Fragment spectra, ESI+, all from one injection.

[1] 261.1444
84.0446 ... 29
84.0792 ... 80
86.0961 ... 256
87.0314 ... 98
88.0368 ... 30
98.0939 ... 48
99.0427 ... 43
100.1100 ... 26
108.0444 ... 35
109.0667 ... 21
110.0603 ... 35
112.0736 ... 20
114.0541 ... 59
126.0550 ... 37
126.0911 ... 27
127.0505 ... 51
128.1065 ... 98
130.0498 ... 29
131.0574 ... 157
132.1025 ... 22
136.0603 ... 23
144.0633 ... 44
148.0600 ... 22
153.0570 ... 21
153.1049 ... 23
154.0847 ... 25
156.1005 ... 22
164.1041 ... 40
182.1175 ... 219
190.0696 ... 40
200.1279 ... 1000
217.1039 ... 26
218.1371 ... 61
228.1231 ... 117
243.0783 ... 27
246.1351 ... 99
Ion formula probably C11H21N2O5+. RT 24 s.
Annotated peaks: 84.0792: C5H10N+; 86.0961: C5H12N+; 99.0427: C5H7O2+; 114.0541: C5H8NO2+; 127.0505: C5H7N2O2+; 128.1065: C7H14NO+; 182.1175: C10H16NO2+ loss of CH5NO3; 190.0696: C7H12NO5+ loss of C4H9N; 200.1279: C10H18NO3+ loss of CH3NO2; 218.1371: C10H20NO4+ loss of HNCO

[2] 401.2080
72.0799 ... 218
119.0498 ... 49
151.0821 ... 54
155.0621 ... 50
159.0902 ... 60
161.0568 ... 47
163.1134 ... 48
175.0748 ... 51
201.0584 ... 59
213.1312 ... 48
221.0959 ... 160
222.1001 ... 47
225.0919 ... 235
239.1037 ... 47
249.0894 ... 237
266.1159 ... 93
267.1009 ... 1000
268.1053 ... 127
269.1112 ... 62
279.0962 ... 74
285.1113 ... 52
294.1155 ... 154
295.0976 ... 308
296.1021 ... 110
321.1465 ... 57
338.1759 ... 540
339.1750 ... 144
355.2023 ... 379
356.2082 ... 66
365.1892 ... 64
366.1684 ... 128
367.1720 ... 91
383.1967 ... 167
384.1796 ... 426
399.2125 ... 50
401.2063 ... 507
Ion formula probably C22H29N2O5+. RT 188 s.
Annotated peaks: 72.0799: C4H10N+; 119.0498: C8H7O+; 159.0902: C10H11N2+; 175.0748: C11H11O2+; 221.0959: C16H13O+; 239.1037: C16H15O2+; 266.1159: C17H16NO2+; 267.1009: C17H15O3+; 279.0962: C13H15N2O5+; 285.1113: C17H17O4+; 321.1465: C21H21O3+ loss of CH8N2O2; 338.1759: C21H24NO3+ loss of CH5NO2; 355.2023: C21H27N2O3+ loss of CH2O2; 366.1684: C22H24NO4+ loss of H2O + NH3; 383.1967: C22H27N2O4+ loss of H2O; 384.1796: C22H26NO5+ loss of NH3; 401.2063: precursor

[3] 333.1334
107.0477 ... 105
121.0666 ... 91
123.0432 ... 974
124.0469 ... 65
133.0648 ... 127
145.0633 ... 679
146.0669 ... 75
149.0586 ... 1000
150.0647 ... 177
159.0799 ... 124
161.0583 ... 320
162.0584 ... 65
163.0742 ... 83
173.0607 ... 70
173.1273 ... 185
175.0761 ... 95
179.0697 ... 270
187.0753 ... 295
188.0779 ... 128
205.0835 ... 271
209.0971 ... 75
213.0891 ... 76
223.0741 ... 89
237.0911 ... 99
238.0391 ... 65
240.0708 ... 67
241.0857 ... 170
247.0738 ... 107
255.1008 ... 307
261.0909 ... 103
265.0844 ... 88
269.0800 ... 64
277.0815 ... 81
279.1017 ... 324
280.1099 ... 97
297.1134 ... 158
Ion formula probably C18H21O6+. RT 180 s.
Annotated peaks: 107.0477: C7H7O+; 123.0432: C7H7O2+; 133.0648: C9H9O+; 145.0633: C10H9O+; 149.0586: C9H9O2+; 159.0799: C11H11O+; 161.0583: C10H9O2+; 163.0742: C10H11O2+; 179.0697: C10H11O3+; 187.0753: C12H11O2+; 205.0835: C12H13O3+; 213.0891: C14H13O2+; 223.0741: C15H11O2+; 237.0911: C16H13O2+ loss of C2H8O4; 241.0857: C15H13O3+ loss of C3H8O3; 247.0738: C17H11O2+ loss of CH10O4; 255.1008: C16H15O3+ loss of C2H6O3; 261.0909: C18H13O2+ loss of H8O4; 265.0844: C17H13O3+ loss of CH8O3; 269.0800: C16H13O4+ loss of C2H8O2; 279.1017: C18H15O3+ loss of 3 H2O

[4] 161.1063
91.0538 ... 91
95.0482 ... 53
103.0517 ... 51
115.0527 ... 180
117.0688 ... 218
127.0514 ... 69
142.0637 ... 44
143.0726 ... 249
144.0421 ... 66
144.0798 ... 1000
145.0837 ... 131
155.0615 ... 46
Likely Tryptamine, NCCc1c[nH]c2ccccc12 (C10H12N2, [M+H]+). RT 84 s.
Annotated peaks: 91.0538: C7H7+ loss of C3H6N2; 115.0527: C9H7+ loss of CH6N2; 117.0688: C9H9+ loss of CH4N2; 144.0798: C10H10N+ loss of NH3
Candidates for C10H12N2 [M+H]+, with the chance of each: Tryptamine, NCCc1c[nH]c2ccccc12 0.83; not listed 0.17

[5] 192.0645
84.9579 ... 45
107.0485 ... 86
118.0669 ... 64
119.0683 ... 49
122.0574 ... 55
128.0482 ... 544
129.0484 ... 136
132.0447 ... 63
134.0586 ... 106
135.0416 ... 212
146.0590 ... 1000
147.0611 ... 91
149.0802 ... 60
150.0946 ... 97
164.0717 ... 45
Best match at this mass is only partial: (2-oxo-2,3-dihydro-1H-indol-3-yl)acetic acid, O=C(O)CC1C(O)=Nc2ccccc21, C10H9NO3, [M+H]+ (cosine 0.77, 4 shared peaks). Formula candidates: C10H10NO3+ (48% of fragment height). Top candidate: [M+H]+ of C10H9NO3. If C10H10NO3+: main product ions: 146.0590 C9H8NO+, 134.0586 C8H8NO+, 132.0447 C8H6NO+, 128.0482 C9H6N+, 107.0485 C7H7O+. Mass differences fit CH2O2 to 146.0590, CH2O2 + H2O to 128.0482. RT 154 s.

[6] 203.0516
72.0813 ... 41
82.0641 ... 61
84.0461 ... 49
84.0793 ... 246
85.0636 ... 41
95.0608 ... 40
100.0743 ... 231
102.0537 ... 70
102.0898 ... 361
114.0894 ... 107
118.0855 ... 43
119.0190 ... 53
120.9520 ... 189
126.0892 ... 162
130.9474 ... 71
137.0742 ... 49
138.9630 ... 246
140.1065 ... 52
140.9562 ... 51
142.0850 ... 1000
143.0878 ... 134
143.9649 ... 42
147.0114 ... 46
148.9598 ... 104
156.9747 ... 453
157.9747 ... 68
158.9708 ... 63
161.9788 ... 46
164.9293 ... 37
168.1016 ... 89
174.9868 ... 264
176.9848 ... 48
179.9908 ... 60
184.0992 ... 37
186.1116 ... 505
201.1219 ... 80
Likely inorganic or metal-containing ion. A better scan would help confirm this. RT 14 s.

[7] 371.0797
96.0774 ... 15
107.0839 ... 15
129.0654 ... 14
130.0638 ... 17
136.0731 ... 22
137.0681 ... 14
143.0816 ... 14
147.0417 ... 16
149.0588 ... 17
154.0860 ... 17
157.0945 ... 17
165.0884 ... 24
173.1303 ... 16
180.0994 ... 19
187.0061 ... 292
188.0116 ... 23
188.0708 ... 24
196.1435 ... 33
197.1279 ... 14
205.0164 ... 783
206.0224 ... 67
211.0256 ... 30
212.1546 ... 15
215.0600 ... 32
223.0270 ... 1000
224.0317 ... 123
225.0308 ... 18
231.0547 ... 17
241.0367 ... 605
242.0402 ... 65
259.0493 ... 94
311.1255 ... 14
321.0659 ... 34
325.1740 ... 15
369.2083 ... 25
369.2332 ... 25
Formula candidates: C17H15N4O4S+ (92% of fragment height). RT 175 s.

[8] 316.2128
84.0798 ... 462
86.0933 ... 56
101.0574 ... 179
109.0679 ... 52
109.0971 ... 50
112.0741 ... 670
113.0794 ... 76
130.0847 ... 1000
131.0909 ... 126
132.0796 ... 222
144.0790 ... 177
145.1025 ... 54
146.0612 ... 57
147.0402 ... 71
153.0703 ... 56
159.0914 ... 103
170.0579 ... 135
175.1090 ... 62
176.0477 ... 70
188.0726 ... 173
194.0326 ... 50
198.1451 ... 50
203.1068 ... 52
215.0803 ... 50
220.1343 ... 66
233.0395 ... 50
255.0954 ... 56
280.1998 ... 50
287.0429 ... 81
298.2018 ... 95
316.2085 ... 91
Ion formula probably C16H30NO5+. A better scan would help confirm this. RT 190 s.
Annotated peaks: 84.0798: C5H10N+; 112.0741: C6H10NO+; 130.0847: C6H12NO2+; 132.0796: C9H10N+; 144.0790: C10H10N+; 153.0703: C12H9+; 203.1068: C13H15O2+; 298.2018: C16H28NO4+ loss of H2O; 316.2085: precursor

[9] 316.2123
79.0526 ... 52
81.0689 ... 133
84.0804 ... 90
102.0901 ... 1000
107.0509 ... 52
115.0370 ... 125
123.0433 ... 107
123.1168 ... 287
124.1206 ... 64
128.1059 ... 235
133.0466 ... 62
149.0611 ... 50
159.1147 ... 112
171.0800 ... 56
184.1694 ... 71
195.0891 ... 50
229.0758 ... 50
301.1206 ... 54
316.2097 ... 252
C16H30NO5+; most likely C16H29NO5 as [M+H]+. No structure assigned. RT 150 s.
Annotated peaks: 79.0526: C6H7+; 81.0689: C6H9+; 84.0804: C5H10N+; 102.0901: C5H12NO+; 123.0433: C7H7O2+; 123.1168: C9H15+; 128.1059: C7H14NO+; 171.0800: C12H11O+; 184.1694: C11H22NO+; 316.2097: precursor
Candidates for C16H29NO5 [M+H]+, with the chance of each: COC(=O)CCC(=O)OCCN1C(C)(C)CC(O)CC1(C)C 0.11; CC1(C)CC(OC(=O)CCCC(=O)O)CC(C)(C)N1CCO (in silico) 0.03; COC(=O)CCC(=O)OC1CC(C)(C)N(CCO)C(C)(C)C1 (in silico) 0.03; not listed 0.83

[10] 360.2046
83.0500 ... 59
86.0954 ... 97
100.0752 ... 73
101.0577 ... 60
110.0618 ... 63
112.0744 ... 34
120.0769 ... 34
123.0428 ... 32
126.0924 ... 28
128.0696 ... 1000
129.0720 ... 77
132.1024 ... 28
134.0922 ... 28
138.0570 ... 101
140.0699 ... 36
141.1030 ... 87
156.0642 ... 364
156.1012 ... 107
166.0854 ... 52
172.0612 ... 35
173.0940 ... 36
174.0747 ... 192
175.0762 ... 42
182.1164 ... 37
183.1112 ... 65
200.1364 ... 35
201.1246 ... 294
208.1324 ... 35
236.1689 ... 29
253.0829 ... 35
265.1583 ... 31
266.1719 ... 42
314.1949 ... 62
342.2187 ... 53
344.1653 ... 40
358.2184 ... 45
Small ions: 141.1030 C7H13N2O+, 86.0954 C5H12N+, 83.0500 C5H7O+. RT 185 s.

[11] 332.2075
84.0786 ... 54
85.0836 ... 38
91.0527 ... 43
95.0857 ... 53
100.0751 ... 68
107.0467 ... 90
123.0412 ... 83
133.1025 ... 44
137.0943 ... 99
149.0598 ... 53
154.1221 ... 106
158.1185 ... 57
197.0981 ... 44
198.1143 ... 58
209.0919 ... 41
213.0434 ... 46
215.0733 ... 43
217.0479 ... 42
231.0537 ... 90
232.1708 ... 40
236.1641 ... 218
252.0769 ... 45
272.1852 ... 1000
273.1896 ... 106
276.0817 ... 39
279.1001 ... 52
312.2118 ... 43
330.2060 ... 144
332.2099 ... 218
The ion is C16H30NO6+. A better scan would help confirm this. RT 184 s.
Annotated peaks: 91.0527: C7H7+; 95.0857: C7H11+; 100.0751: C5H10NO+; 137.0943: C9H13O+; 149.0598: C9H9O2+; 154.1221: C9H16NO+; 236.1641: C14H22NO2+ loss of C2H8O4; 272.1852: C14H26NO4+ loss of C2H4O2

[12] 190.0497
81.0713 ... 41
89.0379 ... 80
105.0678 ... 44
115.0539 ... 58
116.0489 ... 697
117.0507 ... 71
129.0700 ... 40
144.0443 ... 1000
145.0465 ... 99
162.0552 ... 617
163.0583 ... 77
Tentatively Kynurenic acid, O=C(O)c1cc(=O)c2ccccc2[nH]1 or a related isomer (C10H7NO3, [M+H]+). Likely class: Quinolines and derivatives. RT 202 s.
Annotated peaks: 89.0379: C7H5+; 115.0539: C9H7+ loss of CHNO3; 116.0489: C8H6N+ loss of C2H2O3; 144.0443: C9H6NO+ loss of CH2O2; 162.0552: C9H8NO2+ loss of CO
Candidates for C10H7NO3 [M+H]+, with the chance of each: Kynurenic acid, O=C(O)c1cc(=O)c2ccccc2[nH]1 0.48; 8-hydroxy-2-quinolinecarboxylic acid, O=C(O)c1ccc2cccc(O)c2n1 0.05; not listed 0.47

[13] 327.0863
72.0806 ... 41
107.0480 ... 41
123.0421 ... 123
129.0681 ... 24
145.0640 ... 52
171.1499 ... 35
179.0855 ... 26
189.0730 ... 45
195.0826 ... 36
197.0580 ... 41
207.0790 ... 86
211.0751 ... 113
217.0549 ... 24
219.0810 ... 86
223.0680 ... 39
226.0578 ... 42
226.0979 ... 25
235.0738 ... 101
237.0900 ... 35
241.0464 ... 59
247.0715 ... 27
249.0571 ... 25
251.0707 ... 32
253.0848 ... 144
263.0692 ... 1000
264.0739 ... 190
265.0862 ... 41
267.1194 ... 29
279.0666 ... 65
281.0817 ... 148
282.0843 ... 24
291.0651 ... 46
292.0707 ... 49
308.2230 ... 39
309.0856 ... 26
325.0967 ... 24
C18H15O6+; most likely C18H14O6 as [M+H]+. No structure assigned. RT 176 s.
Annotated peaks: 107.0480: C7H7O+; 145.0640: C10H9O+; 197.0580: C13H9O2+; 207.0790: C15H11O+; 211.0751: C14H11O2+; 219.0810: C16H11O+; 235.0738: C16H11O2+ loss of C2H4O4; 253.0848: C16H13O3+ loss of C2H2O3; 263.0692: C17H11O3+ loss of CH2O2 + H2O; 265.0862: C17H13O3+ loss of CH2O3; 281.0817: C17H13O4+ loss of CH2O2; 291.0651: C18H11O4+ loss of 2 H2O

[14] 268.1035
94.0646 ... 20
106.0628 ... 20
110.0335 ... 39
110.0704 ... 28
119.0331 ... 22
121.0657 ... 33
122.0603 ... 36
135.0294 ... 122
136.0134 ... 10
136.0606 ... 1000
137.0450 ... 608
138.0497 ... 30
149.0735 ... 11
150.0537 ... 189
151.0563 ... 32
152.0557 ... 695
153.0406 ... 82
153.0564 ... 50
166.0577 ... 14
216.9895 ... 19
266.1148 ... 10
Tentatively Adenosine, Nc1ncnc2c1ncn2C1OC(CO)C(O)C1O (C10H13N5O4, [M+H]+). Likely class: Purine nucleosides. RT 21 s.
Annotated peaks: 135.0294: C5H3N4O+; 136.0606: C5H6N5+; 137.0450: C5H5N4O+; 150.0537: C8H8NO2+; 152.0557: C5H6N5O+; 153.0406: C5H5N4O2+
Candidates for C10H13N5O4 [M+H]+, with the chance of each: Adenosine, Nc1ncnc2c1ncn2C1OC(CO)C(O)C1O 0.65; 2'-Deoxyguanosine, N=c1nc(O)c2ncn(C3CC(O)C(CO)O3)c2[nH]1 0.03; not listed 0.32

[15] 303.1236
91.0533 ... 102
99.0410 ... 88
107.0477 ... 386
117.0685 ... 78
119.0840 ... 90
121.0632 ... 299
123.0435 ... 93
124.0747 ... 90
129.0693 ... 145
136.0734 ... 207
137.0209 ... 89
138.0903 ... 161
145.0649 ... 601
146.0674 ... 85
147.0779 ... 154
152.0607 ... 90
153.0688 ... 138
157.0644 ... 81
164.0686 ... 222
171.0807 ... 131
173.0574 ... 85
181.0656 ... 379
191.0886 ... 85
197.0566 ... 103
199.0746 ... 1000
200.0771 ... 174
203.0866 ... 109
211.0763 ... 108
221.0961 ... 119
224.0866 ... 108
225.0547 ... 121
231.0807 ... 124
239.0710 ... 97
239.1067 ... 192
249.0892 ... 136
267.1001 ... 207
Mass differences fit CH2O2 + H2O to 239.1067, C5H8O4 to 171.0807. Small ions: 129.0693 C10H9+. RT 206 s.

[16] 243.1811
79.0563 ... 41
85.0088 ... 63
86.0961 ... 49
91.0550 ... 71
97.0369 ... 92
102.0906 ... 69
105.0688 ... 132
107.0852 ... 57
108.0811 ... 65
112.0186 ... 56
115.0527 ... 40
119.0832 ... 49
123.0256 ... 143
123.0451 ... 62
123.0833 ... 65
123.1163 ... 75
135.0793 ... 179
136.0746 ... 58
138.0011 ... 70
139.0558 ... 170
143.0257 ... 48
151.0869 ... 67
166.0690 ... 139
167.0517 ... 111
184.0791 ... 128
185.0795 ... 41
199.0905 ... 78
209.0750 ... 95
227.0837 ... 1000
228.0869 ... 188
Small ions: 123.1163 C9H15+, 108.0811 C7H10N+, 107.0852 C8H11+. RT 160 s.

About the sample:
Sample origin: Ceratotherium simum simum
Mass spectrometer: maXis
Preparation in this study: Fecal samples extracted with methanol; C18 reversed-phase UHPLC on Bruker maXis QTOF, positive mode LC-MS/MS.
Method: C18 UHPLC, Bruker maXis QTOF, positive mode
Material: feces
Extract: methanol
Project: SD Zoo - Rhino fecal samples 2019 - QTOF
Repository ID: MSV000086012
